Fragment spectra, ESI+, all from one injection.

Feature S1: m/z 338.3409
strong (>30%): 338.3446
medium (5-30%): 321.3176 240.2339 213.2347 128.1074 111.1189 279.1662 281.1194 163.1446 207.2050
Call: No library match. No formula scored well. Fragments with one fitting formula: 128.1074 C7H14NO+. It comes off at 7.2 min.

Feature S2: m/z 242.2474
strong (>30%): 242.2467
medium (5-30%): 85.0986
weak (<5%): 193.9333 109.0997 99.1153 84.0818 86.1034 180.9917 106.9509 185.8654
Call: Composition C15H32NO+; not identified further. This scan alone may not settle the call. It comes off at 7.6 min.

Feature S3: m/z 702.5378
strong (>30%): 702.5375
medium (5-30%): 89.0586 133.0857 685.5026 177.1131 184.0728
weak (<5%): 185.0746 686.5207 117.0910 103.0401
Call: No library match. No formula scored well. Fragments with one fitting formula: 117.0910 C6H13O2+, 89.0586 C4H9O2+. It comes off at 6.9 min.

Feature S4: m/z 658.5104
strong (>30%): 658.5102 [C33H72NO11+ (precursor)]
medium (5-30%): 133.0848 [C6H13O3+] 641.4841 [C33H69O11+ loss of NH3] 89.0603 [C4H9O2+] 642.4948 177.1105 643.4944 271.2655
weak (<5%): 85.1025 183.2130
Call: Tentative composition C33H72NO11+. This scan alone may not settle the call. (p = 0.79). It comes off at 6.9 min.
Candidates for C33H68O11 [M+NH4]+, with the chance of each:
C13-Alcohol-10-ethoxylate, CCCCCCCCCCCCCOCCOCCOCCOCCOCCOCCOCCOCCOCCOCCO, p=11%
not listed, p=89%

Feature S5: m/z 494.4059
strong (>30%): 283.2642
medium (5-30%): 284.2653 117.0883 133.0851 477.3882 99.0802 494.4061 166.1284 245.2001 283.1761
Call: Composition C26H56NO7+; not identified further. Much of the strong signal is not assigned to this ion. It comes off at 7.6 min.

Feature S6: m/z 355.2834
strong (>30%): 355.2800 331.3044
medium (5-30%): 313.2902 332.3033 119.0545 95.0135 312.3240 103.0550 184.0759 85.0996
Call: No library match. No formula scored well. Fragments with one fitting formula: 103.0550 C8H7+, 95.0135 C5H3O2+. It comes off at 7.1 min.

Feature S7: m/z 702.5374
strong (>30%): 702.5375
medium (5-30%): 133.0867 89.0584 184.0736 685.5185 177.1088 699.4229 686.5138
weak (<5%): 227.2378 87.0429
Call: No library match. No formula scored well. Fragments with one fitting formula: 87.0429 C4H7O2+. It comes off at 6.9 min.

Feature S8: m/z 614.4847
strong (>30%): 614.4840 [C31H68NO10+ (precursor)]
medium (5-30%): 597.4590 [C31H65O10+ loss of NH3] 133.0845 89.0592 [C4H9O2+] 598.4541 [C30H64NO10+ loss of CH4] 177.1092
weak (<5%): 221.1423 183.2119 599.4593 87.0421
Call: Composition C31H68NO10+; not identified further. Likely class: Organooxygen compounds. This scan alone may not settle the call. (p = 0.94). It comes off at 7.0 min.

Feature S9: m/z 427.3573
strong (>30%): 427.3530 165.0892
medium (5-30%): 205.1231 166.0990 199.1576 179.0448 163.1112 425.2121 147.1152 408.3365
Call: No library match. No formula scored well. It comes off at 7.5 min.

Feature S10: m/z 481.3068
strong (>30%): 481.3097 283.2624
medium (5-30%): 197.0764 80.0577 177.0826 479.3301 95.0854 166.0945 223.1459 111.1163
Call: Tentative composition C29H46KO3+. This ion alone may not settle the call. It comes off at 7.4 min.

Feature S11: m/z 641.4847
strong (>30%): 255.2318 [C16H31O2+]
medium (5-30%): 133.0847 [C6H13O3+] 641.4798 [C33H69O11+ (precursor)] 89.0593 [C4H9O2+] 117.0891 639.3696 177.1157 625.4546 [C32H65O11+ loss of CH4] 271.2601 221.1355
Call: Ion C33H69O11+, likely [M+H]+ of C33H68O11; structure open. This scan alone may not settle the call. (p = 0.91). It comes off at 7.0 min.
Candidates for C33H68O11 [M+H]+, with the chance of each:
C13-Alcohol-10-ethoxylate, CCCCCCCCCCCCCOCCOCCOCCOCCOCCOCCOCCOCCOCCOCCO, p=30%
CC(C)CCCCCCCCCCOCCOCCOCCOCCOCCOCCOCCOCCOCCOCCO, p=3%
not listed, p=67%

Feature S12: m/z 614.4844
strong (>30%): 614.4860 [C31H68NO10+ (precursor)] 597.4543 [C31H65O10+ loss of NH3]
medium (5-30%): 89.0589 [C4H9O2+] 133.0853 [C6H13O3+] 598.4674 177.1116 [C8H17O4+] 117.0911 [C6H13O2+]
weak (<5%): 315.2932 [C22H37N+•] 611.3713 597.4008
Call: [M+NH4]+ of C31H64O10; a weak lead is CCCCCCCCCCCCCOCCOCCOCCOCCOCCOCCOCCOCCOCCO or something close to it. Likely class: Organooxygen compounds. (p = 0.51). It comes off at 7.0 min.
Candidates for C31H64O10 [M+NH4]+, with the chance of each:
CCCCCCCCCCCCCOCCOCCOCCOCCOCCOCCOCCOCCOCCO, p=37%
CC(C)CCCCCCCCCCOCCOCCOCCOCCOCCOCCOCCOCCOCCO, p=6%
CCCCCCCCCCC(C)COCCOCCOCCOCCOCCOCCOCCOCCOCCO, p=4%
not listed, p=53%

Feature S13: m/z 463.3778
strong (>30%): 427.3558 [C29H47O2+ loss of 2 H2O] 165.0908 [C10H13O2+] 428.3620
medium (5-30%): 205.1200 231.1347 191.1082 95.0851 [C7H11+] 163.1140 345.2749 149.0939
Call: Tentative composition C29H51O4+. This scan alone may not settle the call. (p = 0.88). It comes off at 7.5 min.

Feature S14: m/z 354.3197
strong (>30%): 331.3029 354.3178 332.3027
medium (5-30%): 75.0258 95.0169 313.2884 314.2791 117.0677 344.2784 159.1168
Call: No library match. No formula scored well. It comes off at 7.9 min.

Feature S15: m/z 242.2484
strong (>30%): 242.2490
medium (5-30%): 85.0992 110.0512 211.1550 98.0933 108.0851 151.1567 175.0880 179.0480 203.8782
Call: Composition C15H32NO+; not identified further. This scan alone may not settle the call. It comes off at 7.6 min.

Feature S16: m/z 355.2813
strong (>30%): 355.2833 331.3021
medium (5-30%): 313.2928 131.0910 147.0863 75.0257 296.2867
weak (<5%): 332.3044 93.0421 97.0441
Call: Composition C19H40NaO4+; not identified further. This ion alone may not settle the call. It comes off at 7.1 min.

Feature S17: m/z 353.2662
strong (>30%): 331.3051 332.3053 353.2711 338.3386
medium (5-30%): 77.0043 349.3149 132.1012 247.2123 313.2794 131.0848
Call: Tentative composition C21H37O4+. This scan alone may not settle the call. Much of the strong signal is not assigned to this ion. It comes off at 7.2 min.

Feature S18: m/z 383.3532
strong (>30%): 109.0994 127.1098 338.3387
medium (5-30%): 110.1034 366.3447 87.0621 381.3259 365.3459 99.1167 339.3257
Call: Composition C24H47O3+; not identified further. This scan alone may not settle the call. Much of the strong signal is not assigned to this ion. It comes off at 7.9 min.

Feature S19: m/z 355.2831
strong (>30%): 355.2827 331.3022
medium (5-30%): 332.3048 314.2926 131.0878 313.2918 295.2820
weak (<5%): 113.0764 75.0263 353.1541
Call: Tentative composition C21H39O4+. This scan alone may not settle the call. It comes off at 7.1 min.

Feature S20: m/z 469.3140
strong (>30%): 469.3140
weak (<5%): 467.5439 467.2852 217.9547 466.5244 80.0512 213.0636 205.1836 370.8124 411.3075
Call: Tentative composition C24H46NaO7+. This ion alone may not settle the call. It comes off at 7.6 min.

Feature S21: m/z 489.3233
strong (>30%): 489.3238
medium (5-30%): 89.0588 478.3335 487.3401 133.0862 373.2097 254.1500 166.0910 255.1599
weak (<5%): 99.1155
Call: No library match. No formula scored well. Fragments with one fitting formula: 133.0862 C6H13O3+, 89.0588 C4H9O2+. It comes off at 7.4 min.

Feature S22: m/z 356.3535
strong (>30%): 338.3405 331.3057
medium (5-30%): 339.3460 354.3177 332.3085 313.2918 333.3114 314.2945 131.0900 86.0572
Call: Tentative composition C22H46NO2+. Much of the strong signal is not assigned to this ion. It comes off at 7.2 min.

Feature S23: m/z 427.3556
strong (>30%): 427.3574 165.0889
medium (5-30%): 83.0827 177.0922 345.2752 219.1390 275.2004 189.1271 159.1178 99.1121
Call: Composition C29H47O2+; not identified further. This scan alone may not settle the call. It comes off at 7.5 min.

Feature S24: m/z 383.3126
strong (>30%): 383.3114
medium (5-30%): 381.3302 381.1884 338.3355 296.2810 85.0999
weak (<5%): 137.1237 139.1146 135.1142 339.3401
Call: Tentative composition C21H44NaO4+. This ion alone may not settle the call. It comes off at 7.7 min.

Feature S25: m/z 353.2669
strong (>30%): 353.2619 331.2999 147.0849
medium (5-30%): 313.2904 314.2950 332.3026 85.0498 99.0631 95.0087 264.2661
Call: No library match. No formula scored well. It comes off at 7.3 min.

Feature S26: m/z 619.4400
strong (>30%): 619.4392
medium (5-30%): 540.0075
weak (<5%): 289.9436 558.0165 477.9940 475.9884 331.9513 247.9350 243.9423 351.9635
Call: Tentative composition C31H64NaO10+. This ion alone may not settle the call. It comes off at 7.0 min.

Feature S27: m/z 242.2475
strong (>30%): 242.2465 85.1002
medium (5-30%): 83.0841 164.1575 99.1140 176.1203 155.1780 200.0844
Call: Composition C15H32NO+; not identified further. It comes off at 7.6 min.

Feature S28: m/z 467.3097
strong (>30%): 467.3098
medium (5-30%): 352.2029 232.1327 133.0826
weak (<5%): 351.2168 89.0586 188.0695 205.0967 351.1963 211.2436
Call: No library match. No formula scored well. Fragments with one fitting formula: 89.0586 C4H9O2+. It comes off at 7.5 min.

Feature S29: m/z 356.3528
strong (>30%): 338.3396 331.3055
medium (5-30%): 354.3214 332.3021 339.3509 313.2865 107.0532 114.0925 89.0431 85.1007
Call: Composition C22H46NO2+; not identified further. It comes off at 7.2 min.

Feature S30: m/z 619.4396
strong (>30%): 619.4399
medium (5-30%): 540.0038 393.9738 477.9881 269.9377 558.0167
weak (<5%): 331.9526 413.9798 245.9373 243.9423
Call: Tentative composition C31H64NaO10+. This ion alone may not settle the call. It comes off at 7.0 min.

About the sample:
Sample origin: Homo sapiens
Mass spectrometer: maXis impact HD
Extract: 90% ethanol-water
Method: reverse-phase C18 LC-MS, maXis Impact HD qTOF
Material: stool (fecal swab)
Data set: American Gut Phase 1 - Metabolomics
